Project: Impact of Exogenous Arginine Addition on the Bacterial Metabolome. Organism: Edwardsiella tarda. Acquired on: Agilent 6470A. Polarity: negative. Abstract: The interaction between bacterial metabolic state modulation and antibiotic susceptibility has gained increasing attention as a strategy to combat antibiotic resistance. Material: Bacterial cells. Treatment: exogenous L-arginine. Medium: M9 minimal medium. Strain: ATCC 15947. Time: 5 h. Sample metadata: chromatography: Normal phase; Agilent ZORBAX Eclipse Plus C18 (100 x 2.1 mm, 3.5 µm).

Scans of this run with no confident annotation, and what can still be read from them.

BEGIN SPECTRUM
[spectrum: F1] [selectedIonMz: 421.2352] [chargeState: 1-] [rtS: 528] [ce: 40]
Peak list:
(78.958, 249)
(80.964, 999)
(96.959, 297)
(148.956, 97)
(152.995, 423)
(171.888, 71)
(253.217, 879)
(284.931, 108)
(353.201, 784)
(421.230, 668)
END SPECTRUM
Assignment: Ion formula probably C20H38O7P-. The spectrum may be mixed.

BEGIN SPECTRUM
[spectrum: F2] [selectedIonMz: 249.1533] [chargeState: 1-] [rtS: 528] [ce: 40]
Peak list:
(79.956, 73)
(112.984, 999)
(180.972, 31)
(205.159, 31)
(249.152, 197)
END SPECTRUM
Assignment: The ion is C12H25O3S-. Some main peaks are unassigned, so the spectrum may be mixed. The spectrum may be mixed.

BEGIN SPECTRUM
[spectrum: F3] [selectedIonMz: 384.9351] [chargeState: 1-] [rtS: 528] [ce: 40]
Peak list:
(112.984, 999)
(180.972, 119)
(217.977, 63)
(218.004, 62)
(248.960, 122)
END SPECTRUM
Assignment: Reads as salt cluster ion (C6O6F9Na2-).

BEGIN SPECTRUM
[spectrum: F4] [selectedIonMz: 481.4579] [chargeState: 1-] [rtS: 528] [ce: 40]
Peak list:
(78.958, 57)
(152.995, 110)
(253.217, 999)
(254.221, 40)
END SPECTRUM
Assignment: Candidate ion formulas, none certain: C31H61O3- 0.47. The spectrum may be mixed.

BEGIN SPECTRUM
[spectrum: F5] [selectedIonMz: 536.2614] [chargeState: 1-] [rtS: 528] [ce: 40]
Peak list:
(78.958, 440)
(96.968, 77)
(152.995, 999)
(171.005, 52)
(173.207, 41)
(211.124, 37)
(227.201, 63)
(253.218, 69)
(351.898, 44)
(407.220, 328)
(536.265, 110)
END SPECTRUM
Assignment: Probably PS 18:1, C24H44NO10P, as [M-H]-.
Peaks:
- 536.265 = C24H43NO10P- (precursor)
- 253.218 = C16H29O2-
- 227.201 = C14H27O2-
- 171.005 = C3H8O6P-
- 152.995 = C3H6O5P-
- 96.968 = H2O4P-
- 78.958 = O3P-

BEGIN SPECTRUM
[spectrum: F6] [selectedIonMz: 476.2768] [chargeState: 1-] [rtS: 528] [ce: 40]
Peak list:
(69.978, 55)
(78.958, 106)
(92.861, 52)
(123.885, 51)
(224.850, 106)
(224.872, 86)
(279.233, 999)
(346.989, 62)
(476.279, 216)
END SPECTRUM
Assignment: Tentatively the lipid LPE 18:2 (C23H44NO7P, [M-H]-).
Peaks:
- 476.279 = C23H43NO7P- (precursor)
- 279.233 = C18H31O2- (C5H12NO5P lost)
- 78.958 = O3P-

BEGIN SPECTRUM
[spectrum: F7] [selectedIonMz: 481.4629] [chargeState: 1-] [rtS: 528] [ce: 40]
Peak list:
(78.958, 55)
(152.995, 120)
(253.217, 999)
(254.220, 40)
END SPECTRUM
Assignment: Candidate ion formulas, none certain: C31H61O3- 0.65. If right, neutral C31H62O3, [M-H]-. The spectrum may be mixed.

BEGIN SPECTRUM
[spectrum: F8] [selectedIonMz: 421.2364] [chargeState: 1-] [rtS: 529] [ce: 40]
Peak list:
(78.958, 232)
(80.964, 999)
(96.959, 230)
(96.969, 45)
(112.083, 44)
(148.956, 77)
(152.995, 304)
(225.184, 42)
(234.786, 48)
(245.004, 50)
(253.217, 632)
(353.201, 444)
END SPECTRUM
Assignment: Ion formula probably C20H38O7P-. The spectrum may be mixed.

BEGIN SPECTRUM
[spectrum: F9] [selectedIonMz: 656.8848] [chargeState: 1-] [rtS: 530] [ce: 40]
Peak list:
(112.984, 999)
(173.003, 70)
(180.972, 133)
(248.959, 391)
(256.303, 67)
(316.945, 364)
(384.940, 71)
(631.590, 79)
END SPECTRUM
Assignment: Likely inorganic or metal-containing ion.

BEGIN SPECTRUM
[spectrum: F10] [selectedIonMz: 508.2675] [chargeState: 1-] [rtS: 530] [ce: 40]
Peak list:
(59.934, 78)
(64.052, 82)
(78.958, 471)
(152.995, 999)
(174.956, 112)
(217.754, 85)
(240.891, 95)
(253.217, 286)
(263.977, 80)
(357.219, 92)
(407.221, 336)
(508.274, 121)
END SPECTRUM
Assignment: Probably LPS 17:1, C23H44NO9P, as [M-H]-.
Peaks:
- 357.219 = C19H34O4P- (C4H9NO5 lost)
- 253.217 = C16H29O2-
- 152.995 = C3H6O5P-
- 78.958 = O3P-

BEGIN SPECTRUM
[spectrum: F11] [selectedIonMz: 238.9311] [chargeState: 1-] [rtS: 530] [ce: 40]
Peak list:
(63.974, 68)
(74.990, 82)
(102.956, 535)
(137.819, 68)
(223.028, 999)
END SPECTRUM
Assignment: Reads as salt cluster ion (C3H3O6ClNa3-). A better scan would help confirm this. The spectrum may be mixed.

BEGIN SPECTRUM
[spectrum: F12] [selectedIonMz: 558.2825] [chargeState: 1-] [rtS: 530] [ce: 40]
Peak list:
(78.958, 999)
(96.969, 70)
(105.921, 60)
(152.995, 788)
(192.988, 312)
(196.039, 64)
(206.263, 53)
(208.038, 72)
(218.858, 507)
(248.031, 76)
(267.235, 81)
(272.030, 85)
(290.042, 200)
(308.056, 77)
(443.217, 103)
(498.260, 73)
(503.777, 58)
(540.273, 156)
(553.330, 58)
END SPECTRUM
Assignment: Probably LPS 19:1, C25H48NO9P, as [M+Na-2H]-. This ion alone may not settle the call.
Peaks:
- 540.273 = C25H44NNaO8P- (H2O lost)
- 96.969 = H2O4P-
- 78.958 = O3P-

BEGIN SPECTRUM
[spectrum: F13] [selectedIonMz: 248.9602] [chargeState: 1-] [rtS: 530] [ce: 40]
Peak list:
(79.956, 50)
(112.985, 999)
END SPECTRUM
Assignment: The ion is C10H2O6P-. Possibly formed in the source. Some main peaks are unassigned, so the spectrum may be mixed.

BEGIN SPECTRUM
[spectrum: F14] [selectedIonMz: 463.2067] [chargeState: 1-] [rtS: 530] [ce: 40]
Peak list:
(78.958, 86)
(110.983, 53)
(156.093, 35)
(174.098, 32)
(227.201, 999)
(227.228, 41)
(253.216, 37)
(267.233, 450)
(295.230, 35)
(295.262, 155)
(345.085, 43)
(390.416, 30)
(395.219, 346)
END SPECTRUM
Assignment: Ion C19H37NaO9P-, likely [M-H+HCOONa]- of C18H37O7P; structure open. Likely class: Glycerophospholipids. This ion alone may not settle the call.
Peaks:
- 295.262 = C17H36NaO2- (C2HO7P lost)
- 267.233 = C17H31O2- (C2H6NaO7P lost)
- 227.201 = C14H27O2-
- 78.958 = O3P-

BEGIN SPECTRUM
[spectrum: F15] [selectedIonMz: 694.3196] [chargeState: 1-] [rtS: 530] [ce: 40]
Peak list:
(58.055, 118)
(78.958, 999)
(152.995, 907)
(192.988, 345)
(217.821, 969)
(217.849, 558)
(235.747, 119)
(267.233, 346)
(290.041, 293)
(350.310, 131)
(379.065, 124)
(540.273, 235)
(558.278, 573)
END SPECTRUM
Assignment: Ion formula probably C29H54NNaO14P-. This ion alone may not settle the call.
Peaks:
- 267.233 = C17H31O2-
- 78.958 = O3P-

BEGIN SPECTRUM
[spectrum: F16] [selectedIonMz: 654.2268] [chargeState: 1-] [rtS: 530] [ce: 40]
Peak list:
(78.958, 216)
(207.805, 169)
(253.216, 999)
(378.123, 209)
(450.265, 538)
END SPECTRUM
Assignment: Candidate ion formulas, none certain: C30H41NO13P- 0.11.

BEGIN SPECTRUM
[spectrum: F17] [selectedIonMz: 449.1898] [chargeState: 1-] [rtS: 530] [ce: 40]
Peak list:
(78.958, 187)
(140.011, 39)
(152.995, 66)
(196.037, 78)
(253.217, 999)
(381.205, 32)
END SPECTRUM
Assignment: Candidate ion formulas, none certain: C20H34O9P- 0.25; C20H35O7P2- 0.14. The spectrum may be mixed.

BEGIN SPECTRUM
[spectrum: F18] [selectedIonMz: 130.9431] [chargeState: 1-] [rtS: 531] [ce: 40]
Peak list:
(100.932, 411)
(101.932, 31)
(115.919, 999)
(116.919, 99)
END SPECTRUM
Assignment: Likely inorganic or metal-containing ion.

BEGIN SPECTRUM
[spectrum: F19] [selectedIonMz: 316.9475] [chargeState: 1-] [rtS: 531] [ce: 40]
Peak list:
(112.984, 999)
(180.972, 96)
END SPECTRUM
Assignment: The ion is C13H2O8P-. Possibly formed in the source. Some main peaks are unassigned, so the spectrum may be mixed.
